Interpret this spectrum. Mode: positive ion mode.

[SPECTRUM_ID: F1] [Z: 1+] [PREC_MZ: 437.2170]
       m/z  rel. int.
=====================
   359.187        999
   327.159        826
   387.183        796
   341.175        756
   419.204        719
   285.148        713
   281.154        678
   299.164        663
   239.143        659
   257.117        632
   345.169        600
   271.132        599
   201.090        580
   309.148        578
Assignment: Fragments: 359.187 C21H27O5+, 341.175 C21H25O4+, 327.159 C20H23O4+, 285.148 C18H21O3+. Ion C23H33O8+, likely [M+H]+ of C23H32O8; structure open. Confidence 0.85. RT 518 s.

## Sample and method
Source given for the study: environmental samples
MS platform: Q Exactive
Study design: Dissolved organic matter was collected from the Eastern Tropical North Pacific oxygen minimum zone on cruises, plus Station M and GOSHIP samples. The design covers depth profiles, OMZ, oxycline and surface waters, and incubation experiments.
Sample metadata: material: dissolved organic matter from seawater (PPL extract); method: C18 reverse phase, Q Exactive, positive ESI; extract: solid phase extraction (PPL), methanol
Study: Lab ETNP 2017 and 2018
